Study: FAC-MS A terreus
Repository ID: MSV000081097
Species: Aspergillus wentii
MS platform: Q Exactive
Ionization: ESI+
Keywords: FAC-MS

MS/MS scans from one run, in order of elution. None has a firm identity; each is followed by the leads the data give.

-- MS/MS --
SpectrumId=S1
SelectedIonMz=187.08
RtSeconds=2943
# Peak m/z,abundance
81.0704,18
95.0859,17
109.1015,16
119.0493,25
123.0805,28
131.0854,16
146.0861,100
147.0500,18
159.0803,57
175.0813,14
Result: Fragments with one fitting formula: 123.0805 C8H11O+, 109.1015 C8H13+.

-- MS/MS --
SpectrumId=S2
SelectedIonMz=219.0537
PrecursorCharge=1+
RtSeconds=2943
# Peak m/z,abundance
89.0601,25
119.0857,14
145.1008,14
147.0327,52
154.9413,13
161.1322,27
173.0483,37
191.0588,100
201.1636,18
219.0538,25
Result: Unassigned.

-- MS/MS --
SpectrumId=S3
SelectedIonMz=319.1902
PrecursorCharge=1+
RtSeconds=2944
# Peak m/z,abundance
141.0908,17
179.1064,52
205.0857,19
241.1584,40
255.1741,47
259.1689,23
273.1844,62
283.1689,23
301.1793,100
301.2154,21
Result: Fragments with one fitting formula: 141.0908 C8H13O2+.

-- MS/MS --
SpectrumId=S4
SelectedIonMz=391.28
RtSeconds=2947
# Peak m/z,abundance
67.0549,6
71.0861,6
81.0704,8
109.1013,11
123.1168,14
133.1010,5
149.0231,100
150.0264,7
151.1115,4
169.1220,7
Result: Fragments with one fitting formula: 169.1220 C10H17O2+, 123.1168 C9H15+, 109.1013 C8H13+.

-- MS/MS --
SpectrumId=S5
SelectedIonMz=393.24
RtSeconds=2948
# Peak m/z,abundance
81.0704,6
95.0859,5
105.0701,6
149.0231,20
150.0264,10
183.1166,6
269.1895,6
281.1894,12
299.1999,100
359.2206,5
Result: Fragments with one fitting formula: 105.0701 C8H9+, 95.0859 C7H11+.

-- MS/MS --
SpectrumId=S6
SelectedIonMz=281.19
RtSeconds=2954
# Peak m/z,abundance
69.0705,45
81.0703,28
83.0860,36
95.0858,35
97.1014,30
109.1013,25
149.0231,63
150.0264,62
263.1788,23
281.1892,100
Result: Fragments with one fitting formula: 109.1013 C8H13+, 97.1014 C7H13+, 95.0858 C7H11+.

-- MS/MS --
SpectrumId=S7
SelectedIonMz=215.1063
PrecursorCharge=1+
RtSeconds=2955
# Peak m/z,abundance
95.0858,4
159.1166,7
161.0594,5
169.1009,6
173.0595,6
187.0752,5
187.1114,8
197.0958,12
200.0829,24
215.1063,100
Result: Fragments with one fitting formula: 169.1009 C13H13+, 159.1166 C12H15+, 95.0858 C7H11+.

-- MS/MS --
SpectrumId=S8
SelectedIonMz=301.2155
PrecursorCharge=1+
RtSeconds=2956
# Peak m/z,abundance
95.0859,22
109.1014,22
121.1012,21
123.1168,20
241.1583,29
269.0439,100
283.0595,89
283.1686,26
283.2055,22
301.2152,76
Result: Fragments with one fitting formula: 123.1168 C9H15+, 121.1012 C9H13+, 109.1014 C8H13+, 95.0859 C7H11+.

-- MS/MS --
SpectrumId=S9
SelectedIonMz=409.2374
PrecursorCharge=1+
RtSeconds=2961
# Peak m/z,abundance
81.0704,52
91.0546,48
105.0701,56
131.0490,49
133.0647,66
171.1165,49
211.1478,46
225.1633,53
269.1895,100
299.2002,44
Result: Fragments with one fitting formula: 171.1165 C13H15+, 105.0701 C8H9+.

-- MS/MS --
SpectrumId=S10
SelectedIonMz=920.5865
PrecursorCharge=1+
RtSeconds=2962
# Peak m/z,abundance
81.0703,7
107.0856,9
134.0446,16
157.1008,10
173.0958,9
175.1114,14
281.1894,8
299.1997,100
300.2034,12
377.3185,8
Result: Fragments with one fitting formula: 157.1008 C12H13+, 107.0856 C8H11+.

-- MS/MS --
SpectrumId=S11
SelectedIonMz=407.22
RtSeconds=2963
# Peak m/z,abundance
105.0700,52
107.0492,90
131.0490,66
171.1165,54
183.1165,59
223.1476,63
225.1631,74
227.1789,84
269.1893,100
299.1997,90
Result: Fragments with one fitting formula: 171.1165 C13H15+, 107.0492 C7H7O+, 105.0700 C8H9+.

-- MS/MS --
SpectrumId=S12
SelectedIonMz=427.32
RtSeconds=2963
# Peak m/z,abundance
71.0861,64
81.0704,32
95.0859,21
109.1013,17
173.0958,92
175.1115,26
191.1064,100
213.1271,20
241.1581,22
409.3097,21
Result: Fragments with one fitting formula: 109.1013 C8H13+.

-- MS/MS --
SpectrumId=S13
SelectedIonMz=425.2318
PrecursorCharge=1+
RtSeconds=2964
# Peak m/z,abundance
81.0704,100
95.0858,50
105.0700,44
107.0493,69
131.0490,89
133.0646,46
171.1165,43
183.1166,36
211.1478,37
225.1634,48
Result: Fragments with one fitting formula: 171.1165 C13H15+, 107.0493 C7H7O+, 105.0700 C8H9+, 95.0858 C7H11+.

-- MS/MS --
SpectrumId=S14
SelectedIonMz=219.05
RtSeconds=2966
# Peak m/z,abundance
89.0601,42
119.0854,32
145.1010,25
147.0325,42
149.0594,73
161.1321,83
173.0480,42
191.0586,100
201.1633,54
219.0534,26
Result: Fragments with one fitting formula: 89.0601 C4H9O2+. Commonly read as 89.0601 (polyethylene glycol unit), though other structures fit.

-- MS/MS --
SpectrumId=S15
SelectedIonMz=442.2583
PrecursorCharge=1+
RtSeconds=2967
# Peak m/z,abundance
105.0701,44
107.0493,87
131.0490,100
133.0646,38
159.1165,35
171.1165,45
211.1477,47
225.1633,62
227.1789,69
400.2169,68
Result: Fragments with one fitting formula: 171.1165 C13H15+, 159.1165 C12H15+, 107.0493 C7H7O+, 105.0701 C8H9+.

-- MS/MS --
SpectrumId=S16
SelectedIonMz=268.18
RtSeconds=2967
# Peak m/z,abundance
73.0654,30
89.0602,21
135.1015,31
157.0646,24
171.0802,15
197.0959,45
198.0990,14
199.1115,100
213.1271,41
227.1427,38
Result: Unassigned.

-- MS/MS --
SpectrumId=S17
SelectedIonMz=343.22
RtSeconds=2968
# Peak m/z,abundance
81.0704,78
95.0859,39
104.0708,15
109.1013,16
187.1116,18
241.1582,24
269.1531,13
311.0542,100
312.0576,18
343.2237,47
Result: Fragments with one fitting formula: 109.1013 C8H13+, 104.0708 C4H10NO2+, 95.0859 C7H11+.

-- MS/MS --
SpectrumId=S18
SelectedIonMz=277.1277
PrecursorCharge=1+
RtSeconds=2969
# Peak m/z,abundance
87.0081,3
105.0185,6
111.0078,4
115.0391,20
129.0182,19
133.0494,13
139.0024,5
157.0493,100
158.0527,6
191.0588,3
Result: Fragments with one fitting formula: 157.0493 C7H9O4+, 133.0494 C5H9O4+, 129.0182 C5H5O4+, 115.0391 C5H7O3+, 105.0185 C3H5O4+.

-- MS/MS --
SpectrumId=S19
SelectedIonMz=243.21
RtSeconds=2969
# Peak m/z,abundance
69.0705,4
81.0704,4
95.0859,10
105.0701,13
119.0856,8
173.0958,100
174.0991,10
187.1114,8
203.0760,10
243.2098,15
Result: Fragments with one fitting formula: 119.0856 C9H11+, 105.0701 C8H9+, 95.0859 C7H11+.

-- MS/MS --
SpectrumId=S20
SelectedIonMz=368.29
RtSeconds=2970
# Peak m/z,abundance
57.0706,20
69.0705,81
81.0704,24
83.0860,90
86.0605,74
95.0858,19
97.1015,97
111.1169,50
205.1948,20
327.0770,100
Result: Fragments with one fitting formula: 111.1169 C8H15+, 97.1015 C7H13+, 95.0858 C7H11+.

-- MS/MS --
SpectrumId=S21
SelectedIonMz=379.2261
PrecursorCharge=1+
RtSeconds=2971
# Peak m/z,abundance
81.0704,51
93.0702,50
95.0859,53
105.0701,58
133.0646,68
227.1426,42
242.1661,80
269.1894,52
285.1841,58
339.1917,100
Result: Fragments with one fitting formula: 105.0701 C8H9+, 95.0859 C7H11+, 93.0702 C7H9+.

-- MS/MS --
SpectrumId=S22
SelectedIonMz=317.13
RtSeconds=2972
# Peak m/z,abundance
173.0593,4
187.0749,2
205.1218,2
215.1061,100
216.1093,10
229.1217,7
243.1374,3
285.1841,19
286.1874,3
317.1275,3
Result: Probably not a sample metabolite as such: calcium adduct ion, CaC13H25O6+. Estimated probability 0.52.

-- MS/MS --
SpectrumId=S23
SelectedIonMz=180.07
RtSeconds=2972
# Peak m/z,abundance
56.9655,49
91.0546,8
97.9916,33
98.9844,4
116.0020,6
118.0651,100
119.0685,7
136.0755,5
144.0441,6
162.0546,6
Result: Fragments with one fitting formula: 118.0651 C8H8N+.

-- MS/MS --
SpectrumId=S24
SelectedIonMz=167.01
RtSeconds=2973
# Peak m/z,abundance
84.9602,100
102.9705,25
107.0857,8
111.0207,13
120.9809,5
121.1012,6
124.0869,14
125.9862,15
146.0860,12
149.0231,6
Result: No confident match or formula.

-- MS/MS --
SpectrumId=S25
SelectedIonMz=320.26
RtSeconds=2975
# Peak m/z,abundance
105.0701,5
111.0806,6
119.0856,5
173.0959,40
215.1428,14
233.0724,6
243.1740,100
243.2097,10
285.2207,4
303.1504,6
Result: Fragments with one fitting formula: 119.0856 C9H11+, 111.0806 C7H11O+.

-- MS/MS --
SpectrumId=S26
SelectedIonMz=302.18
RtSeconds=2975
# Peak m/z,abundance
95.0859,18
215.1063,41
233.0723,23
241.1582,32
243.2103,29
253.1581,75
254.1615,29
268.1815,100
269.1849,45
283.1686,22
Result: Fragments with one fitting formula: 95.0859 C7H11+.

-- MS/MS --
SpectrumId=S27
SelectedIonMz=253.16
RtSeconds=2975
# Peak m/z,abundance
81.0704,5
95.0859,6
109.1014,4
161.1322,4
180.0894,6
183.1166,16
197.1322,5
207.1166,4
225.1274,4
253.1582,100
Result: Fragments with one fitting formula: 161.1322 C12H17+, 109.1014 C8H13+.

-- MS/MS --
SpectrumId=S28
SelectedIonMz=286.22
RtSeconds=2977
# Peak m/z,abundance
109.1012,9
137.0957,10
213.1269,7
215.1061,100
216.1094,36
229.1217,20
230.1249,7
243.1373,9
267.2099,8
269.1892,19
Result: Fragments with one fitting formula: 109.1012 C8H13+.

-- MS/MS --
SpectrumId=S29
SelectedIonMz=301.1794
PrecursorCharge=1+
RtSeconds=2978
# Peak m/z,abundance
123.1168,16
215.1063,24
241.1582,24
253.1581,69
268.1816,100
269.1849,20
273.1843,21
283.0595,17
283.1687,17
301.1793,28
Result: Fragments with one fitting formula: 123.1168 C9H15+.

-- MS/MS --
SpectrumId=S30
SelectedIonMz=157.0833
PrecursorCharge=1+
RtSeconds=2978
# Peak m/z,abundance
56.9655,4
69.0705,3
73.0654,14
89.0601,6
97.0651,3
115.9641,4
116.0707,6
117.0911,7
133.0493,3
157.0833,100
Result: Fragments with one fitting formula: 117.0911 C6H13O2+, 116.0707 C5H10NO2+, 89.0601 C4H9O2+. Commonly read as 89.0601 (polyethylene glycol unit), though other structures fit.

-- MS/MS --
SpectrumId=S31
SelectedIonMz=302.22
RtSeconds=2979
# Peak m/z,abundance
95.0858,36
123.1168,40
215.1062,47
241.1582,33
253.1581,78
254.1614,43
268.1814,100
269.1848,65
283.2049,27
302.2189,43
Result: Fragments with one fitting formula: 123.1168 C9H15+, 95.0858 C7H11+.

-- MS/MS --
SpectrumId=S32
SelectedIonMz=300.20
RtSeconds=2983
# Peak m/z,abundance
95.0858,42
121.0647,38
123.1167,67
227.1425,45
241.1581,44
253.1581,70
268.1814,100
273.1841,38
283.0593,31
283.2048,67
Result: Fragments with one fitting formula: 123.1167 C9H15+, 95.0858 C7H11+.

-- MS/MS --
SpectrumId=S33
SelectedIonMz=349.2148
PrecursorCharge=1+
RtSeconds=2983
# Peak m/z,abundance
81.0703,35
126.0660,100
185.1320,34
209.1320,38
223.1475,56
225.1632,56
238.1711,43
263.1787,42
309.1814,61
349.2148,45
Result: Fragments with one fitting formula: 126.0660 C5H8N3O+.

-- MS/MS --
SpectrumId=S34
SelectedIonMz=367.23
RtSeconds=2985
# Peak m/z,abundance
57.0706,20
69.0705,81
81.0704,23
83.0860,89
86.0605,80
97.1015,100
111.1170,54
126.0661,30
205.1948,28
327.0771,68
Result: Fragments with one fitting formula: 126.0661 C5H8N3O+, 111.1170 C8H15+, 97.1015 C7H13+.
